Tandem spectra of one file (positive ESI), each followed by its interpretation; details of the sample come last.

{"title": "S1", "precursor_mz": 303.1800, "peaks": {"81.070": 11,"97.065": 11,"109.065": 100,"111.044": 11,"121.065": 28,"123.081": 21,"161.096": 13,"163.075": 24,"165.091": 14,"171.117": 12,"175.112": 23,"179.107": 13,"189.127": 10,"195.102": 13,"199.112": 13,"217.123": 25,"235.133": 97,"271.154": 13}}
Fragments: 235.133 C14H19O3+, 109.065 C7H9O+. C15H27O6+; most likely C15H26O6 as [M+H]+. No structure assigned. Eluted at 5.1 min.

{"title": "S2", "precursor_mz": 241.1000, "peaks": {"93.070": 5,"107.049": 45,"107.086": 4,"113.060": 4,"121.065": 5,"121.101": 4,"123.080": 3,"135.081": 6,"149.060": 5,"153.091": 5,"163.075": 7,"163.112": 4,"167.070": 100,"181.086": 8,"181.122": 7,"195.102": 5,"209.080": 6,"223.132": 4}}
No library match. Formula: undetermined. Small ions: 135.081 C9H11O+, 121.065 C8H9O+, 107.049 C7H7O+. Eluted at 5.2 min.

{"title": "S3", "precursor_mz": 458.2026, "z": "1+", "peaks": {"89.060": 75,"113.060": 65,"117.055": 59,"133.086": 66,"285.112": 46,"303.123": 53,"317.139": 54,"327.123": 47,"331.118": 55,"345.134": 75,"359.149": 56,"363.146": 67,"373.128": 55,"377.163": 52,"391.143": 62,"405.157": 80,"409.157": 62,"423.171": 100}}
The ion is C21H32NO10+. Eluted at 5.2 min.

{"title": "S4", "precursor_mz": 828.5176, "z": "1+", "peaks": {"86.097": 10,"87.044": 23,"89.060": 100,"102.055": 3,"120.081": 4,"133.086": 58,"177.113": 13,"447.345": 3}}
Fragment formulas: 133.086 C6H13O3+, 89.060 C4H9O2+, 87.044 C4H7O2+. Tentatively OCCOCCOCCOCCOCCOCCOCCOCCOCCOCCOCCOCCOCCOCCOCCOCCOCCOCCO (C36H74O19, [M+NH4]+). Eluted at 5.2 min.
Possible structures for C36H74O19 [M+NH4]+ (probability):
  OCCOCCOCCOCCOCCOCCOCCOCCOCCOCCOCCOCCOCCOCCOCCOCCOCCOCCO (0.69)
  none of these (0.31)

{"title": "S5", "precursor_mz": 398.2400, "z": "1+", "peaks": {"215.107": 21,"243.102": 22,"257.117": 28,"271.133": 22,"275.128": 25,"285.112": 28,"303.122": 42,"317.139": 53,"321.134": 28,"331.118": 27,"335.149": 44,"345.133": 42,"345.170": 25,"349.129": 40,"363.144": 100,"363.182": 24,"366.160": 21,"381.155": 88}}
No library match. Formula: undetermined. Eluted at 5.2 min.

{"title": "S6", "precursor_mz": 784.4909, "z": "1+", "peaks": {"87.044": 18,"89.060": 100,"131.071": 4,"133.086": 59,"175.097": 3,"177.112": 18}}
Assigned ions: 133.086 C6H13O3+, 89.060 C4H9O2+. Likely HO-PEG17-OH, OCCOCCOCCOCCOCCOCCOCCOCCOCCOCCOCCOCCOCCOCCOCCOCCOCCO (C34H70O18, [M+NH4]+). Eluted at 5.1 min.
Possible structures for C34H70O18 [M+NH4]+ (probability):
  HO-PEG17-OH, OCCOCCOCCOCCOCCOCCOCCOCCOCCOCCOCCOCCOCCOCCOCCOCCOCCO (0.87)
  none of these (0.13)

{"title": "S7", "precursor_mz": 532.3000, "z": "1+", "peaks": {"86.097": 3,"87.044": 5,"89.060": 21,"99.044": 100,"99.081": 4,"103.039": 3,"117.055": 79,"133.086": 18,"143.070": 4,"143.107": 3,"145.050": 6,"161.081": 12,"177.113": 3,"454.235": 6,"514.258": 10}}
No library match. Formula: undetermined. Small ions: 161.081 C7H13O4+, 145.050 C6H9O4+, 133.086 C6H13O3+, 117.055 C5H9O3+, 99.044 C5H7O2+, 89.060 C4H9O2+. Eluted at 5.1 min.

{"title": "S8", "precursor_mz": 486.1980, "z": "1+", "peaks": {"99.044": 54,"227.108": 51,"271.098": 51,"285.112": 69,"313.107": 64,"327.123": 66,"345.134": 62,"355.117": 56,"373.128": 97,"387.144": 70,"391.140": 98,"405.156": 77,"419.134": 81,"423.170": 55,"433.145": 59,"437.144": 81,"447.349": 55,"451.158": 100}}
Fragment formulas: 391.140 C20H23O8+, 373.128 C20H21O7+. The ion is C22H32NO11+. Eluted at 5.1 min.

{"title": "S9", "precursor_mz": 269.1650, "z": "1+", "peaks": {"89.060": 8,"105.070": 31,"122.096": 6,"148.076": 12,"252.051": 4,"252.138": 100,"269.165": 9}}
Likely 2-(2-aminoethyl)-N-(2-phenylethyl)benzamide, NCCc1ccccc1C(=O)NCCc1ccccc1 (C17H20N2O, [M+H]+). Eluted at 5.2 min.
Possible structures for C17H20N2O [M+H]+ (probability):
  2-(2-aminoethyl)-N-(2-phenylethyl)benzamide, NCCc1ccccc1C(=O)NCCc1ccccc1 (0.74)
  none of these (0.26)

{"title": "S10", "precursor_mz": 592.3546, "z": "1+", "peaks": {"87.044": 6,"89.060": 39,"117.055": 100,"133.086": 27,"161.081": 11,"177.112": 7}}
Likely COC(=O)COCCOCCOCCOCCOCCOCCOCCOCCOCCOCCOCCO (C25H50O14, [M+NH4]+). Class: Carboxylic acids and derivatives. Eluted at 5.1 min.
Possible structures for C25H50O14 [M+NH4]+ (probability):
  COC(=O)COCCOCCOCCOCCOCCOCCOCCOCCOCCOCCOCCO (0.74)
  none of these (0.26)

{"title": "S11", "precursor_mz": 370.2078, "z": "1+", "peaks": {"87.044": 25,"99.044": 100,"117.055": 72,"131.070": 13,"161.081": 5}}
Tentatively COC(=O)CCOCCOCCOCCOCCOCCC(=O)O or a related isomer (C15H28O9, [M+NH4]+). Class: Carboxylic acids and derivatives. Eluted at 5.2 min.
Possible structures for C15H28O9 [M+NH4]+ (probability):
  COC(=O)CCOCCOCCOCCOCCOCCC(=O)O (0.36)
  COC(=O)CCOCCOCCOCCOCCOCC(=O)OC (0.16)
  none of these (0.48)

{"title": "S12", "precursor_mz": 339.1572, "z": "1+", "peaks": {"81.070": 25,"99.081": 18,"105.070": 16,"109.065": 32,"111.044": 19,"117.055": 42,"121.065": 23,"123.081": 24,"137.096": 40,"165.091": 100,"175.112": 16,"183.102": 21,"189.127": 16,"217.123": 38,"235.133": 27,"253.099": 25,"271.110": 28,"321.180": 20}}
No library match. Candidate ion formulas, none certain: C14H28O7P+, score 0.24; C19H24NaO4+, score 0.17. Small ions: 165.091 C10H13O2+, 137.096 C9H13O+, 123.081 C8H11O+, 121.065 C8H9O+, 117.055 C5H9O3+, 111.044 C6H7O2+, 109.065 C7H9O+, 81.070 C6H9+. Eluted at 5.1 min.

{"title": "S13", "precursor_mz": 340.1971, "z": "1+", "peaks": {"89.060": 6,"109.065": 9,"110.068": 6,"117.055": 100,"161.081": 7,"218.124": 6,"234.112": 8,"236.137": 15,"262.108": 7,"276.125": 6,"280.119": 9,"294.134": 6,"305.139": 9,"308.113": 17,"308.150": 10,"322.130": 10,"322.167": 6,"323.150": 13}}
Best ion formula, uncertain: C14H30NO8+. Eluted at 5.1 min.

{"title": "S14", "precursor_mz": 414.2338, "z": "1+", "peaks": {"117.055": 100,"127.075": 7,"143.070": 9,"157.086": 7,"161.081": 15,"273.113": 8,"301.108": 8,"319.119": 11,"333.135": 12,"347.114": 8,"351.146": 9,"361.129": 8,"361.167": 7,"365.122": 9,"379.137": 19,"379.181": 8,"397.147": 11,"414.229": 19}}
Tentatively COC(=O)CCOCCOCCOCCOCCOCCOCC(=O)OC or a related isomer (C17H32O10, [M+NH4]+). A better scan would help confirm this. Eluted at 5.2 min.
Possible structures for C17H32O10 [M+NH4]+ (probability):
  COC(=O)CCOCCOCCOCCOCCOCCOCC(=O)OC (0.24)
  COC(=O)CCOCCOCCOCCOCCOCCOCCC(=O)O (0.05)
  none of these (0.71)

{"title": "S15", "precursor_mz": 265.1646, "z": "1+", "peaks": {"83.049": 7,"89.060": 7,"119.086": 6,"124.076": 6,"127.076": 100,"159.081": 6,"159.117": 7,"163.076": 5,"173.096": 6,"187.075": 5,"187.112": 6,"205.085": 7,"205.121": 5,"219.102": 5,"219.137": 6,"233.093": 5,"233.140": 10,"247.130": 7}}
C12H25O6+; most likely C12H24O6 as [M+H]+. No structure assigned. Eluted at 5.2 min.

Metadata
Source given for the study: environmental samples
Mass spectrometer: Q Exactive
Extract: solid-phase extraction (PPL)
Setting: coral reef, Moorea
Material: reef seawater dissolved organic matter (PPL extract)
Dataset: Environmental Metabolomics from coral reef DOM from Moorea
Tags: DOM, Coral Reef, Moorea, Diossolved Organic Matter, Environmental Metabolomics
